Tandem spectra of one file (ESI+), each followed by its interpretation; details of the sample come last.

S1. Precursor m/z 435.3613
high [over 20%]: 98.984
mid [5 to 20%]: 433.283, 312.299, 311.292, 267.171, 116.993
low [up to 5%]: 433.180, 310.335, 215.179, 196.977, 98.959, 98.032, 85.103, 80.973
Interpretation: Ion C24H52O4P+, likely [M+H]+ of C24H51O4P; structure open. This scan alone may not settle the call. Observed at 8.2 min.
Chance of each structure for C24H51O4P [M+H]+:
Tris(2-ethylhexyl)phosphate, CCCCC(CC)COP(=O)(OCC(CC)CCCC)OCC(CC)CCCC (30%)
trioctyl phosphate, CCCCCCCCOP(=O)(OCCCCCCCC)OCCCCCCCC (6%)
something else (64%)
Peaks:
80.973 = H2O3P+
98.984 = H4O4P+
267.171 = C12H28O4P+

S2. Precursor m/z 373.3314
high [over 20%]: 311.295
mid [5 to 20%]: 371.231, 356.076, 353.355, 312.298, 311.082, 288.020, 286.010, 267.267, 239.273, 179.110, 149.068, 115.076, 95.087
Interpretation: Ion C22H45O4+, likely [M+H]+ of C22H44O4; structure open. This scan alone may not settle the call. Observed at 8.2 min.
Chance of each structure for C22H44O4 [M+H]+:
2-(2-hydroxyethoxy)ethyl octadecanoate, CCCCCCCCCCCCCCCCCC(=O)OCCOCCO (35%)
2-(2-hydroxyethoxy)ethyl 16-methylheptadecanoate, CC(C)CCCCCCCCCCCCCCC(=O)OCCOCCO (20%)
2-(2-hydroxyethoxy)ethyl 2-octyldecanoate, CCCCCCCCC(CCCCCCCC)C(=O)OCCOCCO (5%)
something else (40%)
Peaks:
239.273 = C17H35+
267.267 = C18H35O+
311.295 = C20H39O2+

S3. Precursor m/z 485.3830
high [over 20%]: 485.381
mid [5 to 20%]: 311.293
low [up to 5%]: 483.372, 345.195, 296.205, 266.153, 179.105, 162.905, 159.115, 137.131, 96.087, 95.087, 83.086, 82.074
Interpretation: Tentative composition C28H53O6+. This scan alone may not settle the call. Observed at 7.9 min.

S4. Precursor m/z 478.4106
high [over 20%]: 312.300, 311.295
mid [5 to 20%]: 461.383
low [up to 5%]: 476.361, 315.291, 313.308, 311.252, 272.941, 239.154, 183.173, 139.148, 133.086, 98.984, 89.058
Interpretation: The ion is C26H56NO6+. Some main peaks are unassigned, so the spectrum may be mixed. Observed at 8.2 min.

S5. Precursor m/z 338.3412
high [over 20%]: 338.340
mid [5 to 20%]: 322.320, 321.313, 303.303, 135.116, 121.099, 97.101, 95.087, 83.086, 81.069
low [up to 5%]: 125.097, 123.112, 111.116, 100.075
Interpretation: Ion C22H44NO+, likely [M+H]+ of C22H43NO; structure open. This scan alone may not settle the call. Observed at 8.4 min.
Peaks:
83.086 = C6H11+
97.101 = C7H13+
100.075 = C5H10NO+
111.116 = C8H15+
135.116 = C10H15+
303.303 = C22H39+
321.313 = C22H41O+
338.340 = C22H44NO+ (precursor)

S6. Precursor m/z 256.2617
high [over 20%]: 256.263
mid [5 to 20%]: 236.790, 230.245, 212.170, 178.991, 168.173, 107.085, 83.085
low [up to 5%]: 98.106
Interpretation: Tentative composition C16H34NO+. This scan alone may not settle the call. Observed at 7.8 min.

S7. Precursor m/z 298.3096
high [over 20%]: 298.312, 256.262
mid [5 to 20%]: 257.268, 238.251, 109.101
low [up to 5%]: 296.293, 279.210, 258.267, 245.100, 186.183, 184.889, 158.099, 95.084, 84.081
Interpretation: Neutral losses: C3H6 to 256.262. Ranked ion formulas (unconfirmed): C19H40NO+, score 0.84. Top candidate: [M+H]+ of C19H39NO. Under C19H40NO+: assigned ions: 256.262 C16H34NO+, 238.251 C16H32N+, 109.101 C8H13+, 84.081 C5H10N+. Observed at 8.0 min.

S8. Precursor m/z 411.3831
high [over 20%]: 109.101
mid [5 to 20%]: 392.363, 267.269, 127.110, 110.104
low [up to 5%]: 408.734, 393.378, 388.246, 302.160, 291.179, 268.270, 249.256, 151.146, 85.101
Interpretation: Ion C26H51O3+, likely [M+H]+ of C26H50O3; structure open. This scan alone may not settle the call. Observed at 8.4 min.
Chance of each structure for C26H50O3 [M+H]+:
4-(oxolan-2-yl)butan-2-yl octadecanoate, CCCCCCCCCCCCCCCCCC(=O)OC(C)CCC1CCCO1 (13%)
octyl (Z,12R)-12-hydroxyoctadec-9-enoate, CCCCCCCCOC(=O)CCCCCCCC=CCC(O)CCCCCC (3%)
something else (84%)
Peaks:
85.101 = C6H13+
109.101 = C8H13+
249.256 = C18H33+

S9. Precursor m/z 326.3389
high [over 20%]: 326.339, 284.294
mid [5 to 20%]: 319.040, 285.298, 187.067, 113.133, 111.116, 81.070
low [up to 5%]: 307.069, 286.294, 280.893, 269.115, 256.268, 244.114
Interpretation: Small ions: 111.116 C8H15+, 81.070 C6H9+. Observed at 8.5 min.

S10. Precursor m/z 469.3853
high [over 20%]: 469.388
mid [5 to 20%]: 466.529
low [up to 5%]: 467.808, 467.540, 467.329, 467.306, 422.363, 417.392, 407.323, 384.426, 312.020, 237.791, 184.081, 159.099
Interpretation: Tentative composition C26H54NaO5+. Another ion of the same compound would help confirm this. Observed at 8.6 min.

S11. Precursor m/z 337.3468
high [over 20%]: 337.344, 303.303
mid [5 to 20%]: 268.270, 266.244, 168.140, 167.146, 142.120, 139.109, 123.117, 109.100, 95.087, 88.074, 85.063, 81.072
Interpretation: Tentative composition C23H45O+. This scan alone may not settle the call. Observed at 8.7 min.

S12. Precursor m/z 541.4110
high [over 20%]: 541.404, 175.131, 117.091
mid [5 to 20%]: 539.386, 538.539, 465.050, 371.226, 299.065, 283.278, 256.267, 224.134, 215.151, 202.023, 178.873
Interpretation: Small ions: 117.091 C6H13O2+. Observed at 8.6 min.

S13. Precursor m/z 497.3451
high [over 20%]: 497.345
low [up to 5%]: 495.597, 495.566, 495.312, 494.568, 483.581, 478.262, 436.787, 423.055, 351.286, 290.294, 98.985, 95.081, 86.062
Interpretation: Tentative composition C28H49O7+. This scan alone may not settle the call. Observed at 8.0 min.

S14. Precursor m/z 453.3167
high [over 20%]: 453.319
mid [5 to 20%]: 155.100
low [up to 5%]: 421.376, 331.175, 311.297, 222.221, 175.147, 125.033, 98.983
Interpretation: Tentative composition C24H46NaO6+. This scan alone may not settle the call. Observed at 8.1 min.

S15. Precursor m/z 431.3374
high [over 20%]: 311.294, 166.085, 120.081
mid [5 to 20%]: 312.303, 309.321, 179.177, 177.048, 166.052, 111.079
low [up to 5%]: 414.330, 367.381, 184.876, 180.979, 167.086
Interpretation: Small ions: 120.081 C8H10N+. Possible markers: 120.081 (phenylalanine immonium). Ranked ion formulas (unconfirmed): C25H43N4O2+, score 0.31. Observed at 8.0 min.

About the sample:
Species: Homo sapiens
MS platform: maXis impact HD
This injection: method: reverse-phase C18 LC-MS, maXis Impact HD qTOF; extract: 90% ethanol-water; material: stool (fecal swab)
Title: American Gut Phase 1 - Metabolomics
MassIVE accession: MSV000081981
